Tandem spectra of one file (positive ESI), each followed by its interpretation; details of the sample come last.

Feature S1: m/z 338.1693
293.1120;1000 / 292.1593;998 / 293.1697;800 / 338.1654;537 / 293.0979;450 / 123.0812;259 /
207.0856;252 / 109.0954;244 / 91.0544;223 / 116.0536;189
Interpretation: Mass differences fit C2H7N to 293.1120. Small ions: 123.0812 C8H11O+, 91.0544 C7H7+. Commonly read as 91.0544 (benzyl or tropylium), though other structures fit. No confident formula. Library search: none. Observed at 27.2 min.

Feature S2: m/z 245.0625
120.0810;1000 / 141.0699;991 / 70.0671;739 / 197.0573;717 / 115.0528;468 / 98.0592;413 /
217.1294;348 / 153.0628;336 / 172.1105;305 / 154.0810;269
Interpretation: Small ions: 141.0699 C11H9+. No confident formula. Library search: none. Observed at 27.2 min.

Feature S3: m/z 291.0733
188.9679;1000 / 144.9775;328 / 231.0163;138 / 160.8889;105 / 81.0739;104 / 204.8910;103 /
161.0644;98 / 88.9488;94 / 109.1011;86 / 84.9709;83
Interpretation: Small ions: 109.1011 C8H13+. No confident formula. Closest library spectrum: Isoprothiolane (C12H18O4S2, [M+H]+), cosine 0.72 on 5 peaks; too weak to name it. Observed at 27.2 min.

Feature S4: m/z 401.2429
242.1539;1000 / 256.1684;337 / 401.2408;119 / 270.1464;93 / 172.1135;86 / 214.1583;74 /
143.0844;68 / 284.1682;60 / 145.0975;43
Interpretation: Ion formula probably C23H33N2O4+. Observed at 27.3 min.
Fragment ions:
401.2408 precursor
242.1539 C16H20NO+ (C7H13NO3 lost)
214.1583 C15H20N+ (C8H13NO4 lost)
172.1135 C12H14N+
145.0975 C6H13N2O2+

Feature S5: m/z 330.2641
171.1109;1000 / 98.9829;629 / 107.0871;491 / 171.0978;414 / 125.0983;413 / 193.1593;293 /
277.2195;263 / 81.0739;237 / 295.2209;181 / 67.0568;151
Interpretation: Ion formula probably C18H36NO4+. Some main peaks are unassigned, so the spectrum may be mixed. Observed at 27.3 min.

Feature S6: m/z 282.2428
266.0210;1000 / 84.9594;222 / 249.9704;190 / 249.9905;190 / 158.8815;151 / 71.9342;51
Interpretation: Ion formula probably C17H32NO2+. Some main peaks are unassigned, so the spectrum may be mixed. Observed at 27.4 min.

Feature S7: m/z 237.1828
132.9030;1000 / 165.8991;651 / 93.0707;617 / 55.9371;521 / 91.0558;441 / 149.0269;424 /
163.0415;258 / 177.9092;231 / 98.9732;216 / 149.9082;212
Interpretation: Ion formula probably C15H25O2+. Some main peaks are unassigned, so the spectrum may be mixed. Observed at 27.4 min.

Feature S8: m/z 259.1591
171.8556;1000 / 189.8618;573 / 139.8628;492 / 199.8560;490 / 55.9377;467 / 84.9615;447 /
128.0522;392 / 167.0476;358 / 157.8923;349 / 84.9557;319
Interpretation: No confident formula. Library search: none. Observed at 27.4 min.

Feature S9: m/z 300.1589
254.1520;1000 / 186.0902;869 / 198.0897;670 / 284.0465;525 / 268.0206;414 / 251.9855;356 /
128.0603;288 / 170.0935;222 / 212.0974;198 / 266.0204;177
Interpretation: Ion formula probably C18H22NO3+. A better scan would help confirm this. Observed at 27.4 min.

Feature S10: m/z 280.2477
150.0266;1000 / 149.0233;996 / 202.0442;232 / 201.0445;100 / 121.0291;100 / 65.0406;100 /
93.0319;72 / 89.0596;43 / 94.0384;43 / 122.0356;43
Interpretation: Ion formula probably C14H34NO4+. Some main peaks are unassigned, so the spectrum may be mixed. Observed at 27.5 min.

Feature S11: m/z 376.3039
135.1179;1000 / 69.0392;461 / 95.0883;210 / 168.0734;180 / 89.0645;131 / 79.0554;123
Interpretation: Small ions: 135.1179 C10H15+, 79.0554 C6H7+. No confident formula. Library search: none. Observed at 27.5 min.

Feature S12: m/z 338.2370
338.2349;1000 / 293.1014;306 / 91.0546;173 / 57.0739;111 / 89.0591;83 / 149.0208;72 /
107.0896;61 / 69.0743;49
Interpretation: Small ions: 91.0546 C7H7+, 89.0591 C4H9O2+. Commonly read as 91.0546 (benzyl or tropylium), 89.0591 (polyethylene glycol unit), though other structures fit. No confident formula. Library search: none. Observed at 27.5 min.

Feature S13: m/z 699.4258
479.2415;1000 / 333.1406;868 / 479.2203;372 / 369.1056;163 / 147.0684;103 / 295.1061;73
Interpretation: Tentative formulas, best first: C43H54F3N4O+ (100% of fragment height). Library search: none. Observed at 27.5 min.

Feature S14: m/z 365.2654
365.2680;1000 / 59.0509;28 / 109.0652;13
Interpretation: Ion formula probably C22H37O4+. This ion alone may not settle the call. Observed at 27.6 min.

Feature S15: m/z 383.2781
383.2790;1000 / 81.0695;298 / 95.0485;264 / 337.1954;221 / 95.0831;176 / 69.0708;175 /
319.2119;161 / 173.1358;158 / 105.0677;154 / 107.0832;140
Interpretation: C22H39O5+; most likely C22H38O5 as [M+H]+. No structure assigned. Observed at 27.6 min.

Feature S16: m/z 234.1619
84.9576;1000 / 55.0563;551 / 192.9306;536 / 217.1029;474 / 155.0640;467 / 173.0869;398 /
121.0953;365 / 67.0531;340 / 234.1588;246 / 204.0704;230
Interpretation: No confident formula. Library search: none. Observed at 27.6 min.

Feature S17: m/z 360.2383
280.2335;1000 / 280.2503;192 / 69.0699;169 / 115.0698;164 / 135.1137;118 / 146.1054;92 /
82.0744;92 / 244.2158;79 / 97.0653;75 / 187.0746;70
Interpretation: Small ions: 69.0699 C5H9+. No confident formula. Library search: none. Observed at 27.6 min.

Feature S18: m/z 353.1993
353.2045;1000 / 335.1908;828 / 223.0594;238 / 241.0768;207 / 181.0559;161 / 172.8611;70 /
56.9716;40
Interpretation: Mass differences fit H2O to 335.1908. Tentative formulas, best first: C17H29N4O2S+ (65% of fragment height). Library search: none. Observed at 27.6 min.

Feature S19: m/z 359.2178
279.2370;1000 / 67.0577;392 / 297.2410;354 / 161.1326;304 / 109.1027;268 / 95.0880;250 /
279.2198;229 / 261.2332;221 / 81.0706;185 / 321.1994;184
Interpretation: Small ions: 161.1326 C12H17+, 81.0706 C6H9+. No confident formula. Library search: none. Observed at 27.6 min.

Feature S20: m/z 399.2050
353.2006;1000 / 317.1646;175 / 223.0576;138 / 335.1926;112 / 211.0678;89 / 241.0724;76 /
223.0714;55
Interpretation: Mass differences fit CH2O2 to 353.2006. Tentative formulas, best first: C18H31N4O4S+ (91% of fragment height). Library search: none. Observed at 27.6 min.

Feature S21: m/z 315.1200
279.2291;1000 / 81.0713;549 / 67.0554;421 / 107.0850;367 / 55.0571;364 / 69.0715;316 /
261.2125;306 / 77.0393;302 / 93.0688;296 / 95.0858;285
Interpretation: Small ions: 95.0858 C7H11+, 77.0393 C6H5+, 67.0554 C5H7+. No confident formula. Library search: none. Observed at 27.6 min.

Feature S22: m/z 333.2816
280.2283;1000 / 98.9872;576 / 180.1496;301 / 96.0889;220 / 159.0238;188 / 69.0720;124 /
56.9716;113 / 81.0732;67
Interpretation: Ion formula probably C18H38NO4+. What was isolated is the M+1 isotope of that ion. Observed at 27.6 min.

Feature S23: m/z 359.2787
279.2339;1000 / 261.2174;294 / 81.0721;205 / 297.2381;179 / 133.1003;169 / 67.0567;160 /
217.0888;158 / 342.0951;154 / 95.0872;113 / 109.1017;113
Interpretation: Small ions: 109.1017 C8H13+. Tentative formulas, best first: C20H39O5+ (30% of fragment height). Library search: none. Observed at 27.7 min.

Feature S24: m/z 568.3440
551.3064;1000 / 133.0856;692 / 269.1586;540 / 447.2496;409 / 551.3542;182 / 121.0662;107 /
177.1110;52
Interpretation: Small ions: 121.0662 C8H9O+. Tentative formulas, best first: C28H51NNaO9+ (81% of fragment height). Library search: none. Observed at 27.7 min.

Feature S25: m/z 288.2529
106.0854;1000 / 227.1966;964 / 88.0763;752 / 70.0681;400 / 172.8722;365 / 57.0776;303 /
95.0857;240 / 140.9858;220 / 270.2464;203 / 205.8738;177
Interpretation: Small ions: 106.0854 C4H12NO2+, 88.0763 C4H10NO+. No confident formula. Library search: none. Observed at 27.7 min.

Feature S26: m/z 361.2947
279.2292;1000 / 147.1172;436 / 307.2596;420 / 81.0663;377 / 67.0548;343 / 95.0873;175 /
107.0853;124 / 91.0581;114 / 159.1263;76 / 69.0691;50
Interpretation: Ion formula probably C20H41O5+. A better scan would help confirm this. Observed at 27.7 min.

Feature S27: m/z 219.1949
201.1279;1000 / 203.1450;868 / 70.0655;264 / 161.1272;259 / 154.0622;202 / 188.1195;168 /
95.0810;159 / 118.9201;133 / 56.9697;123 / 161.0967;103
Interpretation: No confident formula. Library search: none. Observed at 27.8 min.

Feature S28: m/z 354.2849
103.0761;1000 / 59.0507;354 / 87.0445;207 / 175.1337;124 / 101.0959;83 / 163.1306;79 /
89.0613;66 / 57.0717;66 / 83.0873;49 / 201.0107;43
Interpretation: Small ions: 103.0761 C5H11O2+, 87.0445 C4H7O2+. No confident formula. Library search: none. Observed at 27.8 min.

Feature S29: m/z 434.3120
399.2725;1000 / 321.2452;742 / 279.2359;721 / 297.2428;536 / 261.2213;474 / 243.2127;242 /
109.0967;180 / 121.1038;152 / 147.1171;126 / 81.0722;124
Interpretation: Small ions: 147.1171 C11H15+. No confident formula. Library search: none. Observed at 27.8 min.

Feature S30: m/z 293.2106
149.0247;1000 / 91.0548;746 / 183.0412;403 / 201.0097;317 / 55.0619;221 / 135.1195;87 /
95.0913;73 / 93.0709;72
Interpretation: Ion formula probably C18H29O3+. Observed at 27.9 min.

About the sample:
Source given for the study: vinegar
Acquired on: Agilent 5977B,  TripleTOF5600
Material: commercial vinegar
Project: Comprehensive Metabolomic Comparison of Five Cereal Vinegars Using Non-Targeted and Chemical Isotope Labeling LC-MS Analysis
Accession: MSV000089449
